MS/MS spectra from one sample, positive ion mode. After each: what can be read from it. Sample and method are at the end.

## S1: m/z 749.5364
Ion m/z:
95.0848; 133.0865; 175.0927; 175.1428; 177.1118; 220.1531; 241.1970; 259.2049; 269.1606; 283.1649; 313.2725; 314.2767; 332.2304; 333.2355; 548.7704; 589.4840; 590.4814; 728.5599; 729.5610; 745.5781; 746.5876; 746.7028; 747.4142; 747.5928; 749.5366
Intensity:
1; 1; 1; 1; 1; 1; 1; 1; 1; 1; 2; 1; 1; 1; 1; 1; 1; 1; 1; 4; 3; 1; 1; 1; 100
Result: Ion formula C38H78NaO12+; adduct and structure open. Another ion of the same compound would help confirm this. RT = 8.6 min

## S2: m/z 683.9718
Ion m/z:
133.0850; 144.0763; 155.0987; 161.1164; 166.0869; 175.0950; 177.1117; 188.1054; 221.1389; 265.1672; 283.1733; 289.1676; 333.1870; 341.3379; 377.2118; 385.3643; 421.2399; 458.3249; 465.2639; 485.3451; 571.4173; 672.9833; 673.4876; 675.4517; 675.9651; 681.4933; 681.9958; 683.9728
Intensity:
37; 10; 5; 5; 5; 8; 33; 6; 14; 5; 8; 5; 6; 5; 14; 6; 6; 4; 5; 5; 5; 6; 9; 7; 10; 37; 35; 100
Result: By mass alone: 144.0763 C5H10N3O2+. No confident formula. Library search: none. RT = 9.0 min

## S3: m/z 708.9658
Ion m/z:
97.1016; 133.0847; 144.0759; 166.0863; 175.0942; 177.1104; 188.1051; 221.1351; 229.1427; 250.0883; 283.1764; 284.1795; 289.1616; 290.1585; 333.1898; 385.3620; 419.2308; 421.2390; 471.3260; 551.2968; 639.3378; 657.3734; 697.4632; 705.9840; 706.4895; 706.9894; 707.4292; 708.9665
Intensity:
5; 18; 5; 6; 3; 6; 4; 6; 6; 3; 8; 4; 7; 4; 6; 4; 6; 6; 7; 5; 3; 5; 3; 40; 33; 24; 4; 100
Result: By mass alone: 166.0863 C9H12NO2+, 144.0759 C5H10N3O2+, 97.1016 C7H13+. No confident formula. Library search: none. RT = 9.0 min

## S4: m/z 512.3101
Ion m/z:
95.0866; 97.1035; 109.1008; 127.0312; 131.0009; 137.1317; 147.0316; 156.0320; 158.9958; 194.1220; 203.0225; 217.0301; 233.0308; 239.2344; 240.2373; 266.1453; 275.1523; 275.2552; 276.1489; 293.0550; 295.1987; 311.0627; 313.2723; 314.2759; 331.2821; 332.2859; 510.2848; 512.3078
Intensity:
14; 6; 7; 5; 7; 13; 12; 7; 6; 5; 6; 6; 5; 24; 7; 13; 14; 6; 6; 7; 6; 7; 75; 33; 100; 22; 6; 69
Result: By mass alone: 137.1317 C10H17+, 109.1008 C8H13+. No confident formula. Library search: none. RT = 6.0 min

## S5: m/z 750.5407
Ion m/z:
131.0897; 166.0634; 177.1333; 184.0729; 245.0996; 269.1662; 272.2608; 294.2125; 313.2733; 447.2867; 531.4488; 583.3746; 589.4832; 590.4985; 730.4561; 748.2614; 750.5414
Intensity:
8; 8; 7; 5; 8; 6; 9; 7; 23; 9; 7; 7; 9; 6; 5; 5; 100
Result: Likely formula C43H76NO7P ([M+H]+, ion C43H77NO7P+). RT = 8.6 min.
Peak formulas, by exact mass: 184.0729 C5H15NO4P+ | 313.2733 C19H37O3+ | 447.2867 C23H44O6P+ | 583.3746 C32H56O7P+ | 750.5414 precursor

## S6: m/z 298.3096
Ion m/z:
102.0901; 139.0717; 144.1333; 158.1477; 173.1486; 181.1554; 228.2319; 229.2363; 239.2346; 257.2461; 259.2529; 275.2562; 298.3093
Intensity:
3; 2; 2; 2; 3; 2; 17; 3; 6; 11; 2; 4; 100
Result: Ion formula C19H40NO+; adduct and structure open. A better scan would help confirm this. RT = 8.2 min

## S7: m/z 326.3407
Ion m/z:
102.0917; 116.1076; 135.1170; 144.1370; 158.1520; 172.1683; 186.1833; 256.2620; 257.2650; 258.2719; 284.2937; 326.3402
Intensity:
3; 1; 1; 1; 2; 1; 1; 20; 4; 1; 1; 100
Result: Likely formula C21H43NO ([M+H]+, ion C21H44NO+). RT = 9.1 min.
Candidates for C21H43NO [M+H]+, with the chance of each: amylamine-C16:0, CCCCCCCCCCCCCCCC(=O)NCCCCC (0.16) | N-(3-methylbutyl)hexadecanamide, CCCCCCCCCCCCCCCC(=O)NCCC(C)C (0.10) | CCCCCCCCCCCCCCCC(=O)NCC(C)CC (in silico) (0.06) | none of these (0.68)
Peak formulas, by exact mass: 102.0917 C5H12NO+ | 144.1370 C8H18NO+ | 256.2620 C16H34NO+ | 326.3402 precursor

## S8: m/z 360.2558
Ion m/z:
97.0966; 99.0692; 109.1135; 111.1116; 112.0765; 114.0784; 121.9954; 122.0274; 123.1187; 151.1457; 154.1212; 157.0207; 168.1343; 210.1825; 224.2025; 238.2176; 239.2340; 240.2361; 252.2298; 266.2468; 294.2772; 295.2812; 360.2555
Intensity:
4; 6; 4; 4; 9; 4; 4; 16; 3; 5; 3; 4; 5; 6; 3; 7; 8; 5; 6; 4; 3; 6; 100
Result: Tentative composition C19H38NO3S+. A better scan would help confirm this. RT = 7.4 min

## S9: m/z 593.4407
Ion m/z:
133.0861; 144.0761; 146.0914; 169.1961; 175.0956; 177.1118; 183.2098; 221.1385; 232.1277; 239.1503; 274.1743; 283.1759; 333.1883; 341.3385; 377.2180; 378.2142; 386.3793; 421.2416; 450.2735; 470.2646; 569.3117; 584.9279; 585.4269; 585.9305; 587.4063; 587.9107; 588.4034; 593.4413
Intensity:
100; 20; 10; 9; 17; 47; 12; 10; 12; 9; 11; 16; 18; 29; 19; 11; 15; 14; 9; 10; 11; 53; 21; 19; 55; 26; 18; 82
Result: Tentative composition C35H61O7+. RT = 9.1 min

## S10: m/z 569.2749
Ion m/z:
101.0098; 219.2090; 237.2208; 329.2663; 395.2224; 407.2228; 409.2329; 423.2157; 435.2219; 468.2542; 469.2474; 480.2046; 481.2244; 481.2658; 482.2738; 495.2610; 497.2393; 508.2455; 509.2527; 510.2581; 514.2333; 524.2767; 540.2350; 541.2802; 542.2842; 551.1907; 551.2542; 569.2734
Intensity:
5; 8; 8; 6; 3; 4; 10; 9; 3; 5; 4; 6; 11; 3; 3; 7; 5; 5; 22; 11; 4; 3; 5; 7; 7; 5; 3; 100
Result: Tentative composition C33H37N4O5+. RT = 4.1 min.
Candidates for C33H36N4O5 [M+H]+, with the chance of each: C=CC1C2=Cc3[nH]c(c(CCC(=O)O)c3C)C=c3[nH]c(c(C)c3CCC(=O)O)=Cc3[nH]c(c(=CO)c3C)=CC(=C1C)N2 (0.29) | C=Cc1c2[nH]c(c1C)C=C1NC(Cc3[nH]c(c(CCC(=O)O)c3C)C=c3[nH]c(c(C)c3CCC(=O)O)=C2)C(C)=C1C=O (0.10) | C=CC1=C(C)C2NC1=Cc1[nH]c(c(CCC(=O)O)c1C)C=c1[nH]c(c(C)c1CCC(=O)O)=Cc1[nH]c(c(C=C)c1C)O2 (0.04) | none of these (0.57)
Peak formulas, by exact mass: 219.2090 C16H27+ | 407.2228 C27H27N4+ | 409.2329 C24H31N3O3+• | 468.2542 C31H34NO3+ | 469.2474 C30H33N2O3+ | 480.2046 C33H26N3O+ | 497.2393 C31H33N2O4+ | 509.2527 C31H33N4O3+ | 510.2581 C31H34N4O3+• | 514.2333 C30H32N3O5+ | 524.2767 C32H36N4O3+• | 540.2350 C31H32N4O5+• | 541.2802 C32H37N4O4+ | 569.2734 precursor

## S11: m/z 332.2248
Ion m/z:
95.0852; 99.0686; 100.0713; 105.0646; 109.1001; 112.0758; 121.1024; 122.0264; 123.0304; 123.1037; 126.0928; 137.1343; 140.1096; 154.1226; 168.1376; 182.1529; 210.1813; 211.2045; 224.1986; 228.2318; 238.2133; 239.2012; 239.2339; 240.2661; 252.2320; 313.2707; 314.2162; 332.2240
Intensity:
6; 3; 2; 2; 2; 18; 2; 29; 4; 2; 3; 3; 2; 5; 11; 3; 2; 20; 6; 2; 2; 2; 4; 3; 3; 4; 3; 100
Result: Likely formula C17H33NO3S ([M+H]+, ion C17H34NO3S+). RT = 6.2 min.
Candidates for C17H33NO3S [M+H]+, with the chance of each: 3-sulfanyl-2-(tetradecanoylamino)propanoic acid, CCCCCCCCCCCCCC(=O)NC(CS)C(=O)O (0.44) | none of these (0.56)
Peak formulas, by exact mass: 95.0852 C7H11+ | 109.1001 C8H13+ | 112.0758 C6H10NO+ | 122.0264 C3H8NO2S+ | 154.1226 C9H16NO+ | 168.1376 C10H18NO+ | 182.1529 C11H20NO+ | 211.2045 C14H27O+ | 228.2318 C14H30NO+ | 252.2320 C16H30NO+ | 332.2240 precursor

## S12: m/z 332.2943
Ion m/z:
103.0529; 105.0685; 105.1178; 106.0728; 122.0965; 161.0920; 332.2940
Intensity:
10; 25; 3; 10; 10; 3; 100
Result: Ion formula C22H38NO+; adduct and structure open. A better scan would help confirm this. RT = 8.1 min

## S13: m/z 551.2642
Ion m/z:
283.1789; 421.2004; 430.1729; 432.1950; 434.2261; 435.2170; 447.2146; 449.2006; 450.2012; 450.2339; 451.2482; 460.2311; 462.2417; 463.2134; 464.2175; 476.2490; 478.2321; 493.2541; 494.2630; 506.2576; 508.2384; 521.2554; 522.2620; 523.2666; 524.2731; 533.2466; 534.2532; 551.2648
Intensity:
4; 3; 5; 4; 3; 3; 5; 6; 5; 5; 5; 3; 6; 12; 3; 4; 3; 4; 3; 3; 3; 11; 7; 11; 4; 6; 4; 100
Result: Tentative composition C33H35N4O4+. RT = 7.0 min.
Peak formulas, by exact mass: 283.1789 C18H23N2O+ | 421.2004 C27H25N4O+ | 430.1729 C25H24N3O4+ | 432.1950 C30H26NO2+ | 435.2170 C28H27N4O+ | 447.2146 C29H27N4O+ | 450.2012 C28H26N4O2+• | 451.2482 C29H31N4O+ | 462.2417 C32H32NO2+ | 478.2321 C30H30N4O2+• | 521.2554 C32H33N4O3+ | 522.2620 C32H34N4O3+• | 523.2666 C32H35N4O3+ | 551.2648 precursor

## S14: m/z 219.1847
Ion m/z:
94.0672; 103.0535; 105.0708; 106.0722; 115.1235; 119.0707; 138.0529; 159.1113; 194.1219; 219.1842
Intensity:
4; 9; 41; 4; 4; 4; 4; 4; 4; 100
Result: Tentative composition C14H23N2+. A better scan would help confirm this. RT = 2.9 min

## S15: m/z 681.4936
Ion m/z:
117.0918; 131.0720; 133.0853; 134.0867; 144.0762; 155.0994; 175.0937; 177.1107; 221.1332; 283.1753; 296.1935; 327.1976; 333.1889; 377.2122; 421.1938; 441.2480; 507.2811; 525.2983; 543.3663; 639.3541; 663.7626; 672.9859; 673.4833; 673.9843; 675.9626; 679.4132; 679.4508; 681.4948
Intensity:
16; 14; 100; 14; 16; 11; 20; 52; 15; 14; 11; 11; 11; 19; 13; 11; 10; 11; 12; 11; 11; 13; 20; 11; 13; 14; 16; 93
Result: By mass alone: 144.0762 C5H10N3O2+. No confident formula. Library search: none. RT = 9.0 min

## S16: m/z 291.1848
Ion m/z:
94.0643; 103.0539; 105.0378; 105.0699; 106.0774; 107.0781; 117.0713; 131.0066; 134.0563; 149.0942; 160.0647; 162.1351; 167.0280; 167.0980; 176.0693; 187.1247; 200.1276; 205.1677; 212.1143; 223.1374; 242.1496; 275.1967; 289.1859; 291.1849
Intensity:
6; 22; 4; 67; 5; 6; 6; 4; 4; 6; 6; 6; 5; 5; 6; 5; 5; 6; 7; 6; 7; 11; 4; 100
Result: Likely formula C20H22N2 ([M+H]+, ion C20H23N2+). RT = 3.0 min.
Peak formulas, by exact mass: 94.0643 C6H8N+ | 103.0539 C8H7+ | 105.0699 C8H9+ | 291.1849 precursor

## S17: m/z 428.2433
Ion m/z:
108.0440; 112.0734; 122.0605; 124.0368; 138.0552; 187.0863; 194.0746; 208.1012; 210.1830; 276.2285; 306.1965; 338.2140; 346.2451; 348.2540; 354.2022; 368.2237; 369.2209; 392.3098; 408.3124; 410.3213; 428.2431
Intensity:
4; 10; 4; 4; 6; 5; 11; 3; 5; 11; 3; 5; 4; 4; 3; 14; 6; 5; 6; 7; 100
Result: By mass alone: 138.0552 C7H8NO2+, 122.0605 C7H8NO+, 108.0440 C6H6NO+. No confident formula. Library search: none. RT = 6.5 min

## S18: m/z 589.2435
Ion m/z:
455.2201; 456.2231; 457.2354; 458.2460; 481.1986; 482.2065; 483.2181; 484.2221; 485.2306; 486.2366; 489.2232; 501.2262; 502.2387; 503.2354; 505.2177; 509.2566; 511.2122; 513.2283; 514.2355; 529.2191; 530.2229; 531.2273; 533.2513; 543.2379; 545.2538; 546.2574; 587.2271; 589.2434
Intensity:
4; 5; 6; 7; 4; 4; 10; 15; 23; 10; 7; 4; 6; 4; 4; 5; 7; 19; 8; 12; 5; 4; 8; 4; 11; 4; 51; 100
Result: Tentative composition C35H33N4O5+. RT = 8.2 min

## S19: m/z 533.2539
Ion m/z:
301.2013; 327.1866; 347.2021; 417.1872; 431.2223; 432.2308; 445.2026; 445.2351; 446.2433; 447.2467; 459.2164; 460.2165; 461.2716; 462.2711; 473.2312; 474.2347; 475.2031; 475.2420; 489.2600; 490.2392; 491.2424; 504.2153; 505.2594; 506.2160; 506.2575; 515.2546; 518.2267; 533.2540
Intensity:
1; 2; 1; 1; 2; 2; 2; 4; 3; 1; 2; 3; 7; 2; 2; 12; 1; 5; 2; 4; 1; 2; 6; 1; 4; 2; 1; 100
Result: Tentative composition C33H33N4O3+. A better scan would help confirm this. RT = 8.3 min

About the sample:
Organism or sample type: Alcyonacea (coral)
MS platform: maXis 4G
Preparation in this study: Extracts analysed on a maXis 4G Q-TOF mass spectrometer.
Method: maXis 4G, LC-MS/MS
Material: coral extract
Project: SIO coral
Tags: coral
Repository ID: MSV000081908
